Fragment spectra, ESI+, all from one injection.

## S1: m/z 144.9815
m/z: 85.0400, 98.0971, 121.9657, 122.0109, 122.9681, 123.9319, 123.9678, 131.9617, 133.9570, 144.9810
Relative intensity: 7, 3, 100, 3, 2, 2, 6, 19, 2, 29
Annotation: Likely inorganic or metal-containing ion. Estimated probability 0.80. It comes off at 585 s.

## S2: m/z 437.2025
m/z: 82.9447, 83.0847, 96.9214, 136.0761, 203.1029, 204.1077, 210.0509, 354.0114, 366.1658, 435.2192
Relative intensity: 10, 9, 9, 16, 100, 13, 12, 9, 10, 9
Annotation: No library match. No formula scored well. Fragments with one fitting formula: 136.0761 C8H10NO+, 83.0847 C6H11+. Often a marker: 136.0761 (tyrosine immonium); isomers are possible. It comes off at 585 s.

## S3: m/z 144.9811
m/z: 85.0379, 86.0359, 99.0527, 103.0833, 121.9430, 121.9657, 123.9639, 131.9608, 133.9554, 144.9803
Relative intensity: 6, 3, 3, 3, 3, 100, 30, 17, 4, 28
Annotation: Likely inorganic or metal-containing ion. Estimated probability 0.80. It comes off at 586 s.

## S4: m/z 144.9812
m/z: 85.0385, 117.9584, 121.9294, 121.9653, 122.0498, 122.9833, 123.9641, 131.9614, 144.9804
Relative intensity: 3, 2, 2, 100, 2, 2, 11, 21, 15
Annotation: Likely inorganic or metal-containing ion. Estimated probability 0.80. It comes off at 586 s.

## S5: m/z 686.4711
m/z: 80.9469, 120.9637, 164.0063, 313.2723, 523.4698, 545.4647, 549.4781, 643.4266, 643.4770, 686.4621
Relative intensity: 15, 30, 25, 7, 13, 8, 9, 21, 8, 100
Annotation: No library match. No formula scored well. It comes off at 592 s.

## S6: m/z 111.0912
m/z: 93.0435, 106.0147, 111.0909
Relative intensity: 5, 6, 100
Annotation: Tentative composition C6H11N2+. It comes off at 594 s.

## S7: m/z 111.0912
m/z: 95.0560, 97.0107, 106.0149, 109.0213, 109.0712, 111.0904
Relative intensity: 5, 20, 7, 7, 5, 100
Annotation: The ion is C6H11N2+. A better scan would help confirm this. It comes off at 595 s.

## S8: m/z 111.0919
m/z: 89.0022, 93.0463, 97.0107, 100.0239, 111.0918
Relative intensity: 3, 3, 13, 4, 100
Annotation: The ion is C6H11N2+. It comes off at 596 s.

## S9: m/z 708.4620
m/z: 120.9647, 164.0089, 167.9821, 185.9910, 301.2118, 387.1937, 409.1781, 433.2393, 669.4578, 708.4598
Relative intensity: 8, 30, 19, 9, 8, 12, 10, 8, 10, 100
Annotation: A weak lead: PE 32:3, C37H68NO8P, [M+Na]+. It comes off at 597 s.

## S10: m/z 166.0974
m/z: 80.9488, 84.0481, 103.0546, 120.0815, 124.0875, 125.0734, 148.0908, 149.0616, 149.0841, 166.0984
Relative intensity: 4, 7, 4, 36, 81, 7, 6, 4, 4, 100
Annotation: C8H12N3O+; most likely C8H11N3O as [M+H]+. No structure assigned. A better scan would help confirm this. Estimated probability 0.86. It comes off at 597 s.
Peak formulas, by exact mass: 124.0875 C6H10N3+; 166.0984 C8H12N3O+ (precursor)

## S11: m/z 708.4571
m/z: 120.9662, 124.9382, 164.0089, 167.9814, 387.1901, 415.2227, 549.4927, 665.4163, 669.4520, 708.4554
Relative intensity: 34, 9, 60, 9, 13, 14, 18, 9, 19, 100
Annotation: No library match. No formula scored well. It comes off at 598 s.

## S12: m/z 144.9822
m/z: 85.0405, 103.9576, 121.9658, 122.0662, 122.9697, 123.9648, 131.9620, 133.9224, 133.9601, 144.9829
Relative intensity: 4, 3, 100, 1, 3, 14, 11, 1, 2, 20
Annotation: Likely inorganic or metal-containing ion. Estimated probability 0.80. It comes off at 600 s.

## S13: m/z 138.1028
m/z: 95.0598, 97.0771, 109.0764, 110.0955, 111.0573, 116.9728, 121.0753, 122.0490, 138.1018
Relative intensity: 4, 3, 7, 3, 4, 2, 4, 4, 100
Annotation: The ion is C7H12N3+. It comes off at 602 s.

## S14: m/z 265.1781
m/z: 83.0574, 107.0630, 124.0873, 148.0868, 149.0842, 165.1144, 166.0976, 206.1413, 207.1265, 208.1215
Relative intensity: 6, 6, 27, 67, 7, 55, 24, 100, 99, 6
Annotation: Tentative composition C12H21N6O+. This ion alone may not settle the call. It comes off at 603 s.

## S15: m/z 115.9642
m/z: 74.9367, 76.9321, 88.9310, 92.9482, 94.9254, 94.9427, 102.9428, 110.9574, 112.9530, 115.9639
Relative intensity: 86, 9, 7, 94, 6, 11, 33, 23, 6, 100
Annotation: Likely inorganic or metal-containing ion. Estimated probability 0.80. It comes off at 603 s.

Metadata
Organism or sample type: Escherichia coli
Instrument: maXis 4G
Study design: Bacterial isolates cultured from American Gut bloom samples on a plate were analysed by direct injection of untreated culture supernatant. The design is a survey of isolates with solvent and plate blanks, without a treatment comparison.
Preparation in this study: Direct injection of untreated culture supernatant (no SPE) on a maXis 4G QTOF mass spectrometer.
This injection: extract: untreated, no SPE; method: direct injection, maXis 4G; material: culture supernatant; setting: American Gut bloom isolates
Study: AMG Bloom Attack untreated supernatant
Keywords: bloom, bacteria, cultures
